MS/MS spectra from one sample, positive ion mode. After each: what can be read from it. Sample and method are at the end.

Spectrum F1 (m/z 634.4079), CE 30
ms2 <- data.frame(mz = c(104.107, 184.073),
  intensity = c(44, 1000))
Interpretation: C32H61NO9P+; most likely C32H60NO9P as [M+H]+. No structure assigned. Likely class: Glycerophospholipids. Confidence 0.75. tR 195 s.
Peak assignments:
  m/z 104.107 C5H14NO+
  m/z 184.073 C5H15NO4P+

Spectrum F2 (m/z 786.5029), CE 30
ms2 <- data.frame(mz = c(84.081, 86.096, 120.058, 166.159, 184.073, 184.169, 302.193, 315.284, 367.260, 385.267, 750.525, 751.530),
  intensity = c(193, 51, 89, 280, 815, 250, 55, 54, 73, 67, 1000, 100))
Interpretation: Precursor loses HCl to 750.525. By mass alone: 166.159 C11H20N+, 86.096 C5H12N+, 84.081 C5H10N+. Often a marker: 84.081 (lysine or pipecolate immonium); isomers are possible. tR 195 s.

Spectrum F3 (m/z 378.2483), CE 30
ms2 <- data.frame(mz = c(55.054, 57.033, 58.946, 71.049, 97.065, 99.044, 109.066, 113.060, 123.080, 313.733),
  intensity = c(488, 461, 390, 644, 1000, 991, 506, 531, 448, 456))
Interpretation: C18H36NO7+; most likely C18H32O7 as [M+NH4]+. No structure assigned. Confidence 0.71. The spectrum may be mixed. tR 192 s.
Peak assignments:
  m/z 55.054 C4H7+
  m/z 57.033 C3H5O+
  m/z 71.049 C4H7O+
  m/z 97.065 C6H9O+
  m/z 99.044 C5H7O2+
  m/z 113.060 C6H9O2+
  m/z 123.080 C8H11O+

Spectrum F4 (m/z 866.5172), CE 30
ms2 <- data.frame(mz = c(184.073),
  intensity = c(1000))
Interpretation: Tentative composition C46H77NO12P+. Confidence 0.62. tR 193 s.
Peak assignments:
  m/z 184.073 C5H15NO4P+
Candidates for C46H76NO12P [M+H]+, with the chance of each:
  CCC=CCC(O)C=CC=CC=CC=CC(O)C(O)CCCC(=O)OCC(COP(=O)([O-])OCC[N+](C)(C)C)OC(=O)CCCCCCCCc1oc(CCC)c(C)c1C, p=0.22
  CCC=CCC(O)C=CC=CC=CC=CC(O)C(O)CCCC(=O)OC(COC(=O)CCCCCCCCc1oc(CCC)c(C)c1C)COP(=O)([O-])OCC[N+](C)(C)C, p=0.20
  not listed, p=0.58

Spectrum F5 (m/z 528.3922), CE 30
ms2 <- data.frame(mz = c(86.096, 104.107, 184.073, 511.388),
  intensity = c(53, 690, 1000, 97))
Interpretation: By mass alone: 104.107 C5H14NO+, 86.096 C5H12N+. Often a marker: 104.107 (choline); isomers are possible. tR 192 s.

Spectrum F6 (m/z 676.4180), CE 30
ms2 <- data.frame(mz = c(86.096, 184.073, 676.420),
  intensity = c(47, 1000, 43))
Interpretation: Likely the lipid PC 26:3;O2 (C34H62NO10P, [M+H]+). Confidence 0.87. tR 195 s.
Peak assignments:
  m/z 86.096 C5H12N+
  m/z 184.073 C5H15NO4P+
  m/z 676.420 C34H63NO10P+ precursor

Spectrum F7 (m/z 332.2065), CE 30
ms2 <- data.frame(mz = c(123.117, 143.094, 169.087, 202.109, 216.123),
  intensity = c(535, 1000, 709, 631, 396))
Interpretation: Tentative composition C16H30NO6+. A better scan would help confirm this. Confidence 0.88. The spectrum may be mixed. tR 196 s.
Peak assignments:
  m/z 123.117 C9H15+
  m/z 169.087 C12H11N+•
  m/z 216.123 C10H18NO4+

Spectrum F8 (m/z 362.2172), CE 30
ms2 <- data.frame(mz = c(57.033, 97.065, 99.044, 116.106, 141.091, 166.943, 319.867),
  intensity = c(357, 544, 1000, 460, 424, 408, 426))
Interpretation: Tentative composition C17H32NO7+. Confidence 0.53. tR 194 s.
Peak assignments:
  m/z 57.033 C3H5O+
  m/z 97.065 C6H9O+
  m/z 99.044 C5H7O2+
  m/z 141.091 C8H13O2+
Candidates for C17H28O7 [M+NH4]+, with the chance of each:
  [6-oxo-6-(2-prop-2-enoyloxyethoxy)hexyl] 6-hydroxyhexanoate, C=CC(=O)OCCOC(=O)CCCCCOC(=O)CCCCCO, p=0.39
  not listed, p=0.61

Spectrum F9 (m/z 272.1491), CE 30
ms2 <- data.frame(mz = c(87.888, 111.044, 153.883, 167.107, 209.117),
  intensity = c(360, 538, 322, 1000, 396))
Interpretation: Tentative composition C13H22NO5+. Confidence 0.64. tR 192 s.
Peak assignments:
  m/z 111.044 C6H7O2+
  m/z 167.107 C10H15O2+
  m/z 209.117 C12H17O3+ loss of CH5NO2

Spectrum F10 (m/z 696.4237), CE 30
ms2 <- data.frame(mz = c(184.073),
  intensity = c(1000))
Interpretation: Tentative composition C37H63NO9P+. Another ion of the same compound would help confirm this. Confidence 0.57. tR 194 s.
Peak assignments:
  m/z 184.073 C5H15NO4P+

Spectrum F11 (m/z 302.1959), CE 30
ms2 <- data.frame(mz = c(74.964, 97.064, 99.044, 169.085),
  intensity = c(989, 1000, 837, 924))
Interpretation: Tentative composition C15H28NO5+. Confidence 0.85. tR 195 s.
Peak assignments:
  m/z 97.064 C6H9O+
  m/z 99.044 C5H7O2+
  m/z 169.085 C9H13O3+

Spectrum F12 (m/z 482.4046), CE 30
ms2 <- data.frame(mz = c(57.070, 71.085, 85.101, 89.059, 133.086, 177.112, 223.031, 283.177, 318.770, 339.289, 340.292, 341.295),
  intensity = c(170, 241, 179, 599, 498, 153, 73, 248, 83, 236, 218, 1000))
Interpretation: The ion is C25H56NO7+. Likely class: Organooxygen compounds. Confidence 0.98. The spectrum may be mixed. tR 196 s.
Peak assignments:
  m/z 57.070 C4H9+
  m/z 71.085 C5H11+
  m/z 85.101 C6H13+

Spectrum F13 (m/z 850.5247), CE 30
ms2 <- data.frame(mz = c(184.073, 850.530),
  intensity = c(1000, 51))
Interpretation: Tentative composition C46H77NO11P+. Confidence 0.82. The spectrum may be mixed. tR 194 s.
Peak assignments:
  m/z 184.073 C5H15NO4P+
  m/z 850.530 C46H77NO11P+ precursor

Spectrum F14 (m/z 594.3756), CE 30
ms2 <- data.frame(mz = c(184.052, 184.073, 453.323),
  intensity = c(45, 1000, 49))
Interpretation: Likely the lipid PC 21:1;O (C29H56NO9P, [M+H]+). Confidence 0.71. tR 194 s.
Peak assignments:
  m/z 184.073 C5H15NO4P+

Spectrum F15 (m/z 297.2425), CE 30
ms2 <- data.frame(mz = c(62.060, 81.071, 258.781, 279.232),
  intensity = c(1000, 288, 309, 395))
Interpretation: Tentative composition C18H33O3+. A better scan would help confirm this. Some main peaks are unassigned, so the spectrum may be mixed. The spectrum may be mixed. tR 194 s.

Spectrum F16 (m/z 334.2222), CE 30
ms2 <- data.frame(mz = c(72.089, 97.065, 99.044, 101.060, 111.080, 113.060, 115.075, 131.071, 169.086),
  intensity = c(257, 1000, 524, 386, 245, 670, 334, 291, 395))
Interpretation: C16H32NO6+; most likely C16H28O6 as [M+NH4]+. No structure assigned. Confidence 0.76. The spectrum may be mixed. tR 195 s.
Peak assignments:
  m/z 97.065 C6H9O+
  m/z 99.044 C5H7O2+
  m/z 101.060 C5H9O2+
  m/z 111.080 C7H11O+
  m/z 113.060 C6H9O2+
  m/z 115.075 C6H11O2+
  m/z 131.071 C6H11O3+
  m/z 169.086 C9H13O3+

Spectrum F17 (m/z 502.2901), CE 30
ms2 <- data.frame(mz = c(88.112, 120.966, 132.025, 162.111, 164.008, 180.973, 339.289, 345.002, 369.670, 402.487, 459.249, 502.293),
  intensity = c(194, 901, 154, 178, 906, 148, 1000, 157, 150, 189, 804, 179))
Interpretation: The ion is C23H46NNaO7P+. A better scan would help confirm this. tR 196 s.

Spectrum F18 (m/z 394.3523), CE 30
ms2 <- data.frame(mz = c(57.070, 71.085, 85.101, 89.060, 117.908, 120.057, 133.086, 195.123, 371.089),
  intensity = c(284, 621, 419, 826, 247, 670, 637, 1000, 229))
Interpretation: Tentative composition C21H48NO5+. Confidence 0.55. tR 196 s.
Peak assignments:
  m/z 57.070 C4H9+
  m/z 71.085 C5H11+
  m/z 85.101 C6H13+
  m/z 195.123 C8H19O5+
Candidates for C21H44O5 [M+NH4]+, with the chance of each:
  2-[2-[2-(2-tridecoxyethoxy)ethoxy]ethoxy]ethanol, CCCCCCCCCCCCCOCCOCCOCCOCCO, p=0.43
  not listed, p=0.57

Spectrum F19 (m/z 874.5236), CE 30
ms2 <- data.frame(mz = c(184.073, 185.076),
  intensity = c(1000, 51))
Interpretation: Tentative composition C48H77NO11P+. Likely class: Glycerophospholipids. Confidence 0.68. tR 194 s.
Peak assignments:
  m/z 184.073 C5H15NO4P+

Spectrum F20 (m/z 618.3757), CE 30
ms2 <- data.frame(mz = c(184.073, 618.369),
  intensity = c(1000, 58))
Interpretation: Tentative composition C31H57NO9P+. Likely class: Glycerophospholipids. Confidence 0.63. tR 192 s.
Peak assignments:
  m/z 184.073 C5H15NO4P+
  m/z 618.369 C31H57NO9P+ precursor

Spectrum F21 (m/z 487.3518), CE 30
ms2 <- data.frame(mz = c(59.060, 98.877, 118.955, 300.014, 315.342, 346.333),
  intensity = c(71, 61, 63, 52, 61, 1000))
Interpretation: Precursor loses C2H8NO4P to 346.333. By mass alone: 59.060 C2H7N2+. tR 195 s.

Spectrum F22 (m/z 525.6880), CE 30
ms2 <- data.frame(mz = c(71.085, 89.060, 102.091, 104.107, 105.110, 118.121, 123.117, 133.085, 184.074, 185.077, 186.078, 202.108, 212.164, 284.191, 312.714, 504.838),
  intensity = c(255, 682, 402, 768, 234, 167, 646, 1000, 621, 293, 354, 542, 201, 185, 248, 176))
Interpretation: By mass alone: 133.085 C6H13O3+, 123.117 C9H15+, 104.107 C5H14NO+, 102.091 C5H12NO+, 89.060 C4H9O2+, 71.085 C5H11+. Often a marker: 133.085 (polyethylene glycol unit), 104.107 (choline), 89.060 (polyethylene glycol unit); isomers are possible. The spectrum may be mixed. tR 193 s.

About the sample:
Organism or sample type: Caenorhabditis elegans
MS platform: Thermo Orbitrap ID-X Tribrid
Medium: NGM plates with OP50, 51 mM NaCl
Material: whole worms (day 1 adults)
Genotype: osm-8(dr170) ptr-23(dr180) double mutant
Method: positive mode lipidomics, C18
Time: day 1 adult
Sample: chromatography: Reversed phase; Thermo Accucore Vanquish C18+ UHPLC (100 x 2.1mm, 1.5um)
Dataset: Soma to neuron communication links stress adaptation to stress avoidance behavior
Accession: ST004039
